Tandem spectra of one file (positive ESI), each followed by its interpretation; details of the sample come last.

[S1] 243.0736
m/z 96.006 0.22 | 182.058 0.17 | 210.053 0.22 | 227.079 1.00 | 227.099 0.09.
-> Candidate ion formulas, none certain: C6H16N2O6P+ 0.11; C11H12N2NaO3+ 0.10. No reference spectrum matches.

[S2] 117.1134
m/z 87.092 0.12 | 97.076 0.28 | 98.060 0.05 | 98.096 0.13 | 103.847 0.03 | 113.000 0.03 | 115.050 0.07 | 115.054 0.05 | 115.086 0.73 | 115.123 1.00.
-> Small ions: 87.092 C4H11N2+. No formula scored well. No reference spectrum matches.

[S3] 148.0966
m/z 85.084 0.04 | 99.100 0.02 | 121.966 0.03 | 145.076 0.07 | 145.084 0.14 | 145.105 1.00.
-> Tentative composition C6H14NO3+. Some main peaks are unassigned, so the spectrum may be mixed.

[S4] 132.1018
m/z 84.081 1.00 [C5H10N+] | 130.065 0.04 | 130.086 0.25.
-> Likely formula C6H13NO2 ([M+H]+, ion C6H14NO2+).

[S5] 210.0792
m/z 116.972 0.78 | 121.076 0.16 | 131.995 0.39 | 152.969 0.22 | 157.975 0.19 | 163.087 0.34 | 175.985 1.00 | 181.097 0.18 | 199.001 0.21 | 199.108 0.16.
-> Small ions: 121.076 C7H9N2+. No formula scored well. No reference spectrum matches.

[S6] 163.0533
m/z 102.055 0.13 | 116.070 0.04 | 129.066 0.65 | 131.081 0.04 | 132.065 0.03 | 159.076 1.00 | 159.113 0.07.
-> Tentative composition C5H11N2O2S+. Some main peaks are unassigned, so the spectrum may be mixed.

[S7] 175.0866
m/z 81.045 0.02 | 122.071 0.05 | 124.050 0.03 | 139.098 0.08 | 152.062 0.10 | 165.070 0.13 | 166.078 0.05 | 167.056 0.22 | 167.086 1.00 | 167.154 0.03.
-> No formula scored well. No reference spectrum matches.

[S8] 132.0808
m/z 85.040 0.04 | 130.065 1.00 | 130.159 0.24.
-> Ion formula C9H10N+; adduct and structure open.

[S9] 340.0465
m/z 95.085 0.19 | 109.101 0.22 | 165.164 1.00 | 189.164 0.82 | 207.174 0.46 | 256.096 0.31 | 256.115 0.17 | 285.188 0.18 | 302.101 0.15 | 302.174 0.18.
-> Small ions: 109.101 C8H13+, 95.085 C7H11+. No formula scored well. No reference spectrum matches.

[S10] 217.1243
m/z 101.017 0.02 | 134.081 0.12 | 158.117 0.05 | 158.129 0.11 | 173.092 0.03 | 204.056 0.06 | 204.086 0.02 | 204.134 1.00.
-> Small ions: 158.129 C7H16N3O+. No formula scored well. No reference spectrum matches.

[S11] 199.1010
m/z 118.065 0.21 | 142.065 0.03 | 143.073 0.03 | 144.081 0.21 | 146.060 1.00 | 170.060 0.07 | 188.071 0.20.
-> Small ions: 144.081 C10H10N+. No formula scored well. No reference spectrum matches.

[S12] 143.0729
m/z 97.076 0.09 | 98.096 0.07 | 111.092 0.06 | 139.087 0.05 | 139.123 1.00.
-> No formula scored well. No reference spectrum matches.

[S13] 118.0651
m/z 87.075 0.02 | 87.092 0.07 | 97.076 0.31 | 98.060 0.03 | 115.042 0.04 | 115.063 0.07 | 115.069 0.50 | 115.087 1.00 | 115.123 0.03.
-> Tentative composition C8H8N+. Some main peaks are unassigned, so the spectrum may be mixed.

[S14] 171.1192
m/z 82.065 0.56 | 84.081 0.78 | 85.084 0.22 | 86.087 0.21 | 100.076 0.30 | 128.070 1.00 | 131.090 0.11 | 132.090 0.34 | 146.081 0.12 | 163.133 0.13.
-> No formula scored well. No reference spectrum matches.

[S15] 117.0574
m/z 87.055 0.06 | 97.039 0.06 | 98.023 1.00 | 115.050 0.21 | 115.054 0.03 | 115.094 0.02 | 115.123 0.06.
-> No formula scored well. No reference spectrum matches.

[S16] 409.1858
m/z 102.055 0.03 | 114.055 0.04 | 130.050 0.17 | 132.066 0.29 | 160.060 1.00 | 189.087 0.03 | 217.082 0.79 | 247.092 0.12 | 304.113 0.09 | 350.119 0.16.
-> Small ions: 132.066 C5H10NO3+, 130.050 C5H8NO3+. No formula scored well. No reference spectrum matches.

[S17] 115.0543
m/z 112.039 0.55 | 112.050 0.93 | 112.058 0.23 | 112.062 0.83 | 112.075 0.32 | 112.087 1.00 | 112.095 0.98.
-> No formula scored well. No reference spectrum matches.

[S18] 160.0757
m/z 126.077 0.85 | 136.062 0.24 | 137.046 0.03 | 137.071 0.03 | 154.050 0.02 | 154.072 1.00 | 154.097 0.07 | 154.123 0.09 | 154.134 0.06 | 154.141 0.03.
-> Ion formula C10H10NO+; adduct and structure open. Another ion of the same compound would help confirm this. Some main peaks are unassigned, so the spectrum may be mixed.

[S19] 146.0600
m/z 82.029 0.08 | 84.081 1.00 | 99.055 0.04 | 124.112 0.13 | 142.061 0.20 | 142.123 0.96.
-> Small ions: 84.081 C5H10N+. No formula scored well. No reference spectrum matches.

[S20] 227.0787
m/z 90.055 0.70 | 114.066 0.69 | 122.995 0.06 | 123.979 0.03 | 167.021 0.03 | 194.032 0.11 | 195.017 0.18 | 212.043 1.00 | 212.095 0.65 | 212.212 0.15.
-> Small ions: 114.066 C4H8N3O+, 90.055 C3H8NO2+. No formula scored well. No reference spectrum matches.

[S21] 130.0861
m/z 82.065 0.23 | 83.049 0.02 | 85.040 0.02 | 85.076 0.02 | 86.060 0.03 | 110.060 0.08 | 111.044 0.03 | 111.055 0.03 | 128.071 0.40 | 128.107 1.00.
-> Ion formula C6H12NO2+; adduct and structure open. Some main peaks are unassigned, so the spectrum may be mixed.

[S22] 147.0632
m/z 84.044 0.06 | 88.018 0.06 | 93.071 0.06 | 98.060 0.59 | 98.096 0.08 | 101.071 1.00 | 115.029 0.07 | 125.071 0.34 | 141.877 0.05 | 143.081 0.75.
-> Small ions: 101.071 C4H9N2O+. No formula scored well. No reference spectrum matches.

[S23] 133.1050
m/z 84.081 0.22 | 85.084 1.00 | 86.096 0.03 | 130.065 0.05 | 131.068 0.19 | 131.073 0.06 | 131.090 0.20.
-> No formula scored well. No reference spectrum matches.

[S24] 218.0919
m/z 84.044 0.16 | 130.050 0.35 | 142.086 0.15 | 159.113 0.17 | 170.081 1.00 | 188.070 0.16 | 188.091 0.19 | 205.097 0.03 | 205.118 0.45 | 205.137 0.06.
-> Small ions: 84.044 C4H6NO+. No formula scored well. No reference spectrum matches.

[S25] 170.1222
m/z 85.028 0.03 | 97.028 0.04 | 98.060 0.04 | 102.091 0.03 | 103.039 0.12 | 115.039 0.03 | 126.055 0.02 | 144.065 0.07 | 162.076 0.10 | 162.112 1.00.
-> No formula scored well. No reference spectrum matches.

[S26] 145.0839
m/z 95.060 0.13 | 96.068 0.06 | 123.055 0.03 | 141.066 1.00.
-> No formula scored well. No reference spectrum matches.

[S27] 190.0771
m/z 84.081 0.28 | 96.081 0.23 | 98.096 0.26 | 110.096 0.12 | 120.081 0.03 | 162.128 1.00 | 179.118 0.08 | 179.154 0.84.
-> Small ions: 110.096 C7H12N+. No formula scored well. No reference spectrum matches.

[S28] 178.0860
m/z 98.035 0.02 | 114.055 1.00 [C5H8NO2+] | 115.061 0.02 | 126.091 0.09 | 154.086 0.02 | 172.097 0.14 | 172.152 0.05.
-> Likely formula C10H11NO2 ([M+H]+, ion C10H12NO2+).

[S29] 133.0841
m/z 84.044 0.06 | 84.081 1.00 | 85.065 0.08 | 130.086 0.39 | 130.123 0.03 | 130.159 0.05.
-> Small ions: 85.065 C5H9O+. No formula scored well. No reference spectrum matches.

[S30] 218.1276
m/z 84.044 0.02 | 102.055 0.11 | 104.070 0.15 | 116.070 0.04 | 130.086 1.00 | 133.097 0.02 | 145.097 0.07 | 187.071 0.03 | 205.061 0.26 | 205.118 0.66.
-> Small ions: 145.097 C6H13N2O2+. No formula scored well. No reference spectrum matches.

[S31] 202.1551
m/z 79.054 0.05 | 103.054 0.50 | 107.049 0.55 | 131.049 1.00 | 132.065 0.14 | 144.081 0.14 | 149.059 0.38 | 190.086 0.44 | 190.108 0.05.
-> No formula scored well. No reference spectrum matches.

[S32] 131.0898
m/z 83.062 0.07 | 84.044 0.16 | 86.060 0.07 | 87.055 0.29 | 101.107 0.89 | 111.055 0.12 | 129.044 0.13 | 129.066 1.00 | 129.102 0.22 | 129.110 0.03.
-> Tentative composition C6H12NO2+. The selected precursor is its M+1 isotope peak.

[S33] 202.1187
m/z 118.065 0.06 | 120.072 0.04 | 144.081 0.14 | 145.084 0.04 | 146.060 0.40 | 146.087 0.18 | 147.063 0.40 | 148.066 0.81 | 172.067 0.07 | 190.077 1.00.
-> No formula scored well. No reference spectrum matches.

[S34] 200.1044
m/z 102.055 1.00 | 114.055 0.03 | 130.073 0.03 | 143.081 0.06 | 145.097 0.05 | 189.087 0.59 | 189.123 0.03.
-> Small ions: 143.081 C6H11N2O2+, 102.055 C4H8NO2+. No formula scored well. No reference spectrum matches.
